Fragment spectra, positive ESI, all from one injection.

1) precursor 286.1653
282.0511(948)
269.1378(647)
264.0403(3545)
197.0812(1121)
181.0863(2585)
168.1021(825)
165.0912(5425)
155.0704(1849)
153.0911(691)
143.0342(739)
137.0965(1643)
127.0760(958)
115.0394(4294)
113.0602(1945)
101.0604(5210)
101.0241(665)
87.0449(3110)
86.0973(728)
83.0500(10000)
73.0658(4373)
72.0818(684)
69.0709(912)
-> Candidate ion formulas, none certain: C14H24NO5+, score 0.86. Under C14H24NO5+: assigned ions: 269.1378 C14H21O5+, 197.0812 C10H13O4+, 181.0863 C10H13O3+, 168.1021 C9H14NO2+, 165.0912 C10H13O2+, 155.0704 C8H11O3+, 153.0911 C9H13O2+, 143.0342 C6H7O4+, 137.0965 C9H13O+, 127.0760 C7H11O2+, 115.0394 C5H7O3+, 113.0602 C6H9O2+, 101.0604 C5H9O2+, 101.0241 C4H5O3+, 87.0449 C4H7O2+, 83.0500 C5H7O+, 73.0658 C4H9O+, 69.0709 C5H9+. Retention time: 296 s.

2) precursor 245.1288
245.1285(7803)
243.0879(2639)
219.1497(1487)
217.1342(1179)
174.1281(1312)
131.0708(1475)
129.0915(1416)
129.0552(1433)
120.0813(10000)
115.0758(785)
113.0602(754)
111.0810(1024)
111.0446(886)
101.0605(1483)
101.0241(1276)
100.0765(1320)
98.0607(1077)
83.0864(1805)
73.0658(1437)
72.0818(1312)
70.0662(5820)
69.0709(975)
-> Likely cyclo(L-Phe-D-Pro), O=C1NC(Cc2ccccc2)C(=O)N2CCCC12 or a close isomer (C14H16N2O2, [M+H]+). Likely class: Carboxylic acids and derivatives. Retention time: 296 s.
Peaks:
- 69.0709 = C5H9+
- 70.0662 = C4H8N+
- 72.0818 = C4H10N+
- 73.0658 = C4H9O+
- 83.0864 = C6H11+
- 98.0607 = C5H8NO+
- 100.0765 = C5H10NO+
- 101.0605 = C5H9O2+
- 111.0446 = C6H7O2+
- 111.0810 = C7H11O+
- 113.0602 = C6H9O2+
- 115.0758 = C6H11O2+
- 120.0813 = C8H10N+
- 129.0915 = C7H13O2+
- 174.1281 = C12H16N+ (C2HNO2 lost)
- 217.1342 = C13H17N2O+ (CO lost)
- 245.1285 = C14H17N2O2+ precursor
Structure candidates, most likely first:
- cyclo(L-Phe-D-Pro), O=C1NC(Cc2ccccc2)C(=O)N2CCCC12 as [M+H]+ (0.75)
- Prolylyphenylalanine, O=C(O)C(Cc1ccccc1)NC(=O)C1CCCN1 as [M+H-H2O]+ (0.04)
- O=C1NC(=O)N2CCCC2C1Cc1ccccc1 as [M+H]+ (0.03)
- something else (0.18)

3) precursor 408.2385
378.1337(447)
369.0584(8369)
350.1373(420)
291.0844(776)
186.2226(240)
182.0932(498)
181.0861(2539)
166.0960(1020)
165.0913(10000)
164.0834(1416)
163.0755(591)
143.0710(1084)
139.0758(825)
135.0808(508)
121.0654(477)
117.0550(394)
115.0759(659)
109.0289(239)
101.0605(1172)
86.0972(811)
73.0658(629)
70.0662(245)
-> C22H34NO6+; most likely C22H30O6 as [M+NH4]+. No structure assigned. Retention time: 296 s.
Peaks:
- 73.0658 = C4H9O+
- 101.0605 = C5H9O2+
- 115.0759 = C6H11O2+
- 121.0654 = C8H9O+
- 135.0808 = C9H11O+
- 139.0758 = C8H11O2+
- 143.0710 = C7H11O3+
- 163.0755 = C10H11O2+
- 164.0834 = C10H12O2+•
- 165.0913 = C10H13O2+
- 181.0861 = C10H13O3+

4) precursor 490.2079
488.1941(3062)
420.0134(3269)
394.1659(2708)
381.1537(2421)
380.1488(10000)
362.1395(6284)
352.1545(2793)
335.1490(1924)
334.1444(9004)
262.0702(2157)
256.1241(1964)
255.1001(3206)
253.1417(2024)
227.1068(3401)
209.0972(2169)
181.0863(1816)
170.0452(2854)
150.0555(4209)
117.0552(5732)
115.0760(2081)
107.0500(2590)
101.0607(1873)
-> By mass alone: 117.0552 C5H9O3+, 115.0760 C6H11O2+, 107.0500 C7H7O+, 101.0607 C5H9O2+. Retention time: 296 s.

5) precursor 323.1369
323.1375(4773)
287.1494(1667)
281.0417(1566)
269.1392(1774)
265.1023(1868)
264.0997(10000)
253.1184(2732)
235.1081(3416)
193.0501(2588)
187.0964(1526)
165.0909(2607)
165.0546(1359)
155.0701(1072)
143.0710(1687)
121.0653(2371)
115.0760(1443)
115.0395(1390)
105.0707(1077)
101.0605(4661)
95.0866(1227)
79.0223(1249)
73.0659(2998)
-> By mass alone: 143.0710 C7H11O3+, 115.0760 C6H11O2+, 115.0395 C5H7O3+, 105.0707 C8H9+, 101.0605 C5H9O2+, 95.0866 C7H11+, 73.0659 C4H9O+. Retention time: 297 s.

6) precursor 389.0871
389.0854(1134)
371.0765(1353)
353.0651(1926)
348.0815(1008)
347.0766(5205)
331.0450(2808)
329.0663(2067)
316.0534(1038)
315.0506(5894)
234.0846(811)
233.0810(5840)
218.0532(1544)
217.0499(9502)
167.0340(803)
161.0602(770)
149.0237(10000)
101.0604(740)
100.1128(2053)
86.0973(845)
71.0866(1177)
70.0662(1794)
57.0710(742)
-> Precursor loses H2O to 371.0765, C2H2O to 347.0766, C2H4O2 to 329.0663. By mass alone: 101.0604 C5H9O2+, 100.1128 C6H14N+, 86.0973 C5H12N+, 71.0866 C5H11+, 70.0662 C4H8N+, 57.0710 C4H9+. Commonly read as 70.0662 (proline immonium), though other structures fit. Retention time: 297 s.

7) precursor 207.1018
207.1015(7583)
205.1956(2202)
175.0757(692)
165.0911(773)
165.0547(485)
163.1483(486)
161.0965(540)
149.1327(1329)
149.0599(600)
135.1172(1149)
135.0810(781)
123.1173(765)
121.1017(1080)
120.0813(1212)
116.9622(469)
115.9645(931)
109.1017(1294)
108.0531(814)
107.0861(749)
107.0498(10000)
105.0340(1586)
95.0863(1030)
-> Candidate ion formulas, none certain: C12H15O3+, score 0.88. Under C12H15O3+: fragments: 175.0757 C11H11O2+, 165.0911 C10H13O2+, 165.0547 C9H9O3+, 161.0965 C11H13O+, 149.0599 C9H9O2+, 135.1172 C10H15+, 135.0810 C9H11O+, 123.1173 C9H15+, 121.1017 C9H13+, 109.1017 C8H13+, 107.0861 C8H11+, 107.0498 C7H7O+, 105.0340 C7H5O+, 95.0863 C7H11+. Precursor loses C3H2O3 to 121.1017. Retention time: 297 s.

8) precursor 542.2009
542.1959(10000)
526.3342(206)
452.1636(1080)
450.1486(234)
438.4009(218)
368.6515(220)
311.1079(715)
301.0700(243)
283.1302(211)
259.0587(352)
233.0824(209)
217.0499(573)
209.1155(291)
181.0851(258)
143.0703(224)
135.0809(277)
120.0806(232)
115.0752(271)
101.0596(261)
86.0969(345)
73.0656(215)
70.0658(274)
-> By mass alone: 120.0806 C8H10N+, 86.0969 C5H12N+, 73.0656 C4H9O+, 70.0658 C4H8N+. Commonly read as 120.0806 (phenylalanine immonium), 86.0969 (leucine or isoleucine immonium), 70.0658 (proline immonium), though other structures fit. Retention time: 297 s.

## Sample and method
Species: Fusarium fujikuroi
Mass spectrometer: Q Exactive
Treatment: unconditioned medium control
Material: culture extract
Medium: low-nitrogen ICI medium (6 mM NH4NO3)
Project: Fusarium
